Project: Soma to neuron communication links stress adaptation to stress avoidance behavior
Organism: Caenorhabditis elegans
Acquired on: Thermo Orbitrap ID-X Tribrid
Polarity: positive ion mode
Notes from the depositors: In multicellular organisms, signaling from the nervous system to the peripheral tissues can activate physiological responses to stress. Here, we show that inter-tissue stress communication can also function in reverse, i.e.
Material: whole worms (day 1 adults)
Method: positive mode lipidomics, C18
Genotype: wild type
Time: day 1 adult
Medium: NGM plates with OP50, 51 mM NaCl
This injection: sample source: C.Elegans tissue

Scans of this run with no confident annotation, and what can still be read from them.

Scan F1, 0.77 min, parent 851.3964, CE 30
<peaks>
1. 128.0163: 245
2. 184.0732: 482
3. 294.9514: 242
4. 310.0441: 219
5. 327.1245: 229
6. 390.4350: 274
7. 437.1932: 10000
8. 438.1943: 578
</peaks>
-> Best ion formula, uncertain: C48H60NaO12+.

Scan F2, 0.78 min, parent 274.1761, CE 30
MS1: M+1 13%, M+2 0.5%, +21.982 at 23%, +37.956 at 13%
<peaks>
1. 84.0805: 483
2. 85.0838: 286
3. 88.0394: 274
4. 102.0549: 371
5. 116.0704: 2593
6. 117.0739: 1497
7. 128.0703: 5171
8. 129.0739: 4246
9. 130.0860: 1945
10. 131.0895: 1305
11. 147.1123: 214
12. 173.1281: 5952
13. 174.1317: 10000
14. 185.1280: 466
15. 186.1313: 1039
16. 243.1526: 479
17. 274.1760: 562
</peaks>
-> Best ion formula, uncertain: C12H24N3O4+. A better scan would help confirm this.

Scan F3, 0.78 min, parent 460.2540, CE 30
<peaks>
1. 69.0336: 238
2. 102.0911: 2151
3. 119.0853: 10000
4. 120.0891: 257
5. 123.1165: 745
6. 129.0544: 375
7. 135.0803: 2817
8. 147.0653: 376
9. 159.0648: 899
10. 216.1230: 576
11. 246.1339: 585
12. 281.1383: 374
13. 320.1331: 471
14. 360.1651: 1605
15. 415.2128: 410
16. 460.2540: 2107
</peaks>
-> By mass alone: 135.0803 C9H11O+, 119.0853 C9H11+, 102.0911 C5H12NO+. Candidate ion formulas, none certain: C22H38NO9+ (86% of fragment height). The spectrum may be mixed.

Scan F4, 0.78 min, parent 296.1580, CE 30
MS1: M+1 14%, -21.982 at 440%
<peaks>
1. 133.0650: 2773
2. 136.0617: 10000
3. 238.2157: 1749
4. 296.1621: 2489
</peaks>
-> Best ion formula, uncertain: C12H23N3NaO4+. Another ion of the same compound would help confirm this.

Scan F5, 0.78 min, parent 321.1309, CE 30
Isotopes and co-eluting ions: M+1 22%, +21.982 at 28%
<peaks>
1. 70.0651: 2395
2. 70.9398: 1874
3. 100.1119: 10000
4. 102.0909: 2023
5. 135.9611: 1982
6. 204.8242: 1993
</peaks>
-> By mass alone: 102.0909 C5H12NO+, 100.1119 C6H14N+, 70.0651 C4H8N+. Commonly read as 70.0651 (proline immonium), though other structures fit.

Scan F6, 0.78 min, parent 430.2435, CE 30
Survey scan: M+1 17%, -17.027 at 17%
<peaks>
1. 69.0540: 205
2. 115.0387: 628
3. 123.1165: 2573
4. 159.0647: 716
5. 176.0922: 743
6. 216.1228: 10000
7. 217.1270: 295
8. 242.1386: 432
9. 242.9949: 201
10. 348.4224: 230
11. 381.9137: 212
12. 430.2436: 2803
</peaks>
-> Likely COC(=O)CCC(=O)OCCN1C(C)(C)CC(OC(=O)CCC(=O)OC)CC1(C)C (C21H35NO8, [M+H]+). Class: Carboxylic acids and derivatives.
Chance of each structure for C21H35NO8 [M+H]+: COC(=O)CCC(=O)OCCN1C(C)(C)CC(OC(=O)CCC(=O)OC)CC1(C)C (0.77); something else (0.23)

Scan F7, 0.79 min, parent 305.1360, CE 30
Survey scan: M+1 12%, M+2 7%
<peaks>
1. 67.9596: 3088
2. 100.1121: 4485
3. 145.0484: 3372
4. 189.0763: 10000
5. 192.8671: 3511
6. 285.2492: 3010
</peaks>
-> Composition C12H26KO6+; not identified further. Another ion of the same compound would help confirm this. Some main peaks are unassigned, so the spectrum may be mixed.

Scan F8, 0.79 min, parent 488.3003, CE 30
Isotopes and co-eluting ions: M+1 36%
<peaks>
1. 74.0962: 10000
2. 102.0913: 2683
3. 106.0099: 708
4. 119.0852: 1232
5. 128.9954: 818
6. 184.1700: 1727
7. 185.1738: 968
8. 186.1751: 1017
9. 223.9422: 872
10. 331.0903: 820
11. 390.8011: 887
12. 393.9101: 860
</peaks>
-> Best ion formula, uncertain: C28H42NO6+. A better scan would help confirm this.

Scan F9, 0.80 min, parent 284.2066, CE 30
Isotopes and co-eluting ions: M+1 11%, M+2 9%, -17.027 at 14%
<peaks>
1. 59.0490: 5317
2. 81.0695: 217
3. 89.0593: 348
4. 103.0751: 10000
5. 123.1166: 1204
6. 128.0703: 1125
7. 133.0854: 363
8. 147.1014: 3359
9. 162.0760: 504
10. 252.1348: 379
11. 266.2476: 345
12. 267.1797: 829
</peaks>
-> Likely 2,5,8,11,14,17-Hexaoxaoctadecane, COCCOCCOCCOCCOCCOC (C12H26O6, [M+NH4]+).
Chance of each structure for C12H26O6 [M+NH4]+: 2,5,8,11,14,17-Hexaoxaoctadecane, COCCOCCOCCOCCOCCOC (0.84); something else (0.16)

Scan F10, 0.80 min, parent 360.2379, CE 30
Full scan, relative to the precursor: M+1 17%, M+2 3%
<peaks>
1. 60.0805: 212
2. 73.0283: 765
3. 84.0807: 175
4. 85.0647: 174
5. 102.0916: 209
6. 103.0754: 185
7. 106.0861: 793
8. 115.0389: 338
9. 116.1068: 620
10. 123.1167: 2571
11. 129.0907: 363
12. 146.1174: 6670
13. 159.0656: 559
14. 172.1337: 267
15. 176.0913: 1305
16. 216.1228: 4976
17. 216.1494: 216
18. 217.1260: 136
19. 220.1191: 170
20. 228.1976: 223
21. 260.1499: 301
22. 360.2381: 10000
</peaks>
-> Ion C18H34NO6+, likely [M+H]+ of C18H33NO6; structure open.
Chance of each structure for C18H33NO6 [M+H]+: COC(=O)CCC(=O)OC1CC(C)(C)N(OCC(C)(C)O)C(C)(C)C1 (0.34); CC(C)(O)CON1C(C)(C)CC(OC(=O)CCCC(=O)O)CC1(C)C (0.11); something else (0.55)

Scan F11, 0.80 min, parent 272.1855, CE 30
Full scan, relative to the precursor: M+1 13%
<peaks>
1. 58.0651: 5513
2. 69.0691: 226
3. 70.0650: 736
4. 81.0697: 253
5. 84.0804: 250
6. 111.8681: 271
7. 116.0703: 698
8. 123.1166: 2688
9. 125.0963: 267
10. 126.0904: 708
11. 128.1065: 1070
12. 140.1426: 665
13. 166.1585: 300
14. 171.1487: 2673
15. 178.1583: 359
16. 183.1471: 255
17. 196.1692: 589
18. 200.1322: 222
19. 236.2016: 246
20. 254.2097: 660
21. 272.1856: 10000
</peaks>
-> Losses from the precursor: C5H8O4 to 140.1426. Best ion formula, uncertain: C14H26NO4+.
Chance of each structure for C14H25NO4 [M+H]+: CC1(C)CC(OC(=O)CCCC(=O)O)CC(C)(C)N1 (0.17); COC(=O)CCC(=O)OC1CC(C)(C)NC(C)(C)C1 (0.05); something else (0.78)

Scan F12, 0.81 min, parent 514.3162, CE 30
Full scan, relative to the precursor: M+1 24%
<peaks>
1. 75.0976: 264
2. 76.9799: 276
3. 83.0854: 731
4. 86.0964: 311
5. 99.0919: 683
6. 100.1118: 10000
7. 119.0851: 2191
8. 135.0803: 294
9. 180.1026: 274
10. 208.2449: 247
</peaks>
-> Best ion formula, uncertain: C30H44NO6+.

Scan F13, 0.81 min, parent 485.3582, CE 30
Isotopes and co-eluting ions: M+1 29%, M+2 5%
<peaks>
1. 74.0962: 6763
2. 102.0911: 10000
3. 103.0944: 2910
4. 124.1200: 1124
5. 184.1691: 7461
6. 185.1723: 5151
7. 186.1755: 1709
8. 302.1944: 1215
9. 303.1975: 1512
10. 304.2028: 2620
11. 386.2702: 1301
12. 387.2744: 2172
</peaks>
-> Best ion formula, uncertain: C26H49N2O6+.
Chance of each structure for C26H48N2O6 [M+H]+: CC1(C)CC(OC(=O)CCC(=O)OC2CC(C)(C)N(CCO)C(C)(C)C2)CC(C)(C)N1CCO (0.11); something else (0.89)

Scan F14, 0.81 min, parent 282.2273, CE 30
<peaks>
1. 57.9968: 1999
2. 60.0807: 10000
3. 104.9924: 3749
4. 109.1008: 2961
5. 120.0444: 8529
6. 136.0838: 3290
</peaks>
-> By mass alone: 60.0807 C3H10N+. The spectrum may be mixed.

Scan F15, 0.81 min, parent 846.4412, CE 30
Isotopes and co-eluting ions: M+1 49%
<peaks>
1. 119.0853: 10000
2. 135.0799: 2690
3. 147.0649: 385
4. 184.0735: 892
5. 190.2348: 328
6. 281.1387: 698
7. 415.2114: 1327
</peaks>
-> Best ion formula, uncertain: C48H64NO12+. Another ion of the same compound would help confirm this.

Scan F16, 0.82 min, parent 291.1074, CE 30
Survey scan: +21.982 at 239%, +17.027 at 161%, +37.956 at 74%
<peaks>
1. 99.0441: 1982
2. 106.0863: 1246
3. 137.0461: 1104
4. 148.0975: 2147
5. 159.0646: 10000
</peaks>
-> Losses from the precursor: C5H8O4 to 159.0646. Composition C12H19O8+; not identified further. A better scan would help confirm this.
